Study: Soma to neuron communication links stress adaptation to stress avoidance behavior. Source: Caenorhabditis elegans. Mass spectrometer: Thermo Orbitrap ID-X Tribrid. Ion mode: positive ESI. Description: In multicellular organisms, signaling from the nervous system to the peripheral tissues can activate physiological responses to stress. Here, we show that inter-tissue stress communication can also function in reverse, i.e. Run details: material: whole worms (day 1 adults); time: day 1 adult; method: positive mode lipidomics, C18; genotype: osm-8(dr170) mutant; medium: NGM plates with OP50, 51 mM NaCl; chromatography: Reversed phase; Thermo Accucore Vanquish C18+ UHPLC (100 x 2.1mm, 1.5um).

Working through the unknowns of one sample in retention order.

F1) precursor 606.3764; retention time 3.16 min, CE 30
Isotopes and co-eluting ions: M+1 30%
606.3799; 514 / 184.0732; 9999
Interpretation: A weak lead: PC 22:2;O, C30H56NO9P, [M+H]+.
Peaks:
  184.0732 = C5H15NO4P+
  606.3799 = precursor

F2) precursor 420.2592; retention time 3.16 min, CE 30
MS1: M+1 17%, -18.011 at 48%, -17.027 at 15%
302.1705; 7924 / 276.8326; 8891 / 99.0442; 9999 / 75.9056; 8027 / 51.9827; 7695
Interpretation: Best ion formula, uncertain: C20H38NO8+. This scan alone may not settle the call. Some main peaks are unassigned, so the spectrum may be mixed.

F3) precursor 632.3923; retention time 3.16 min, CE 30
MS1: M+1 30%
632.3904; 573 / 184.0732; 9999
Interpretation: A weak lead: PC 24:3;O, C32H58NO9P, [M+H]+.
Peaks:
  184.0732 = C5H15NO4P+
  632.3904 = precursor

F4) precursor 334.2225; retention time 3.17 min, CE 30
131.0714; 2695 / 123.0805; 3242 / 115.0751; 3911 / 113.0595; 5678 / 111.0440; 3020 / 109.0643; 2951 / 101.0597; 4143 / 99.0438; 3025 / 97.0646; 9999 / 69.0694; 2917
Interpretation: Likely formula C16H28O6 ([M+NH4]+, ion C16H32NO6+). The spectrum may be mixed.
Peaks:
  69.0694 = C5H9+
  97.0646 = C6H9O+
  99.0438 = C5H7O2+
  101.0597 = C5H9O2+
  109.0643 = C7H9O+
  111.0440 = C6H7O2+
  113.0595 = C6H9O2+
  115.0751 = C6H11O2+
  123.0805 = C8H11O+

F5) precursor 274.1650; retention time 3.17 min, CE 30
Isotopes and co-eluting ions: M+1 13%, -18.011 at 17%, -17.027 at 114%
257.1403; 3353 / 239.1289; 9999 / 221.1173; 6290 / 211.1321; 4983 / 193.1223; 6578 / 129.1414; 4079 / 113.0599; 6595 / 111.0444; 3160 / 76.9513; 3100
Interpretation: Likely formula C13H20O5 ([M+NH4]+, ion C13H24NO5+).
Peaks:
  111.0444 = C6H7O2+
  113.0599 = C6H9O2+
  193.1223 = C12H17O2+ loss of CH7NO3
  211.1321 = C12H19O3+ loss of CH5NO2
  221.1173 = C13H17O3+ loss of 2 H2O + NH3

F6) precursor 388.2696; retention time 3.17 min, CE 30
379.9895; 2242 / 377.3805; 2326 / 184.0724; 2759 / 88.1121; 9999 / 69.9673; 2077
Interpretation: Best ion formula, uncertain: C20H38NO6+. This scan alone may not settle the call. The spectrum may be mixed.
Peaks:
  88.1121 = C5H14N+
  184.0724 = C9H12O4+•

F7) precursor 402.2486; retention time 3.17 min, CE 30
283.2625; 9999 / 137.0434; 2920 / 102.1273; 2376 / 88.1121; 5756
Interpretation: Best ion formula, uncertain: C20H36NO7+. Another ion of the same compound would help confirm this. The spectrum may be mixed.
Peaks:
  88.1121 = C5H14N+
  102.1273 = C6H16N+
  137.0434 = C4H9O5+
  283.2625 = C18H35O2+

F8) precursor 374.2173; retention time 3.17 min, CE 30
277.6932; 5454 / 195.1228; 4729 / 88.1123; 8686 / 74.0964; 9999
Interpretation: Best ion formula, uncertain: C18H32NO7+. The spectrum may be mixed.
Peaks:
  74.0964 = C4H12N+
  88.1123 = C5H14N+
  195.1228 = C8H19O5+
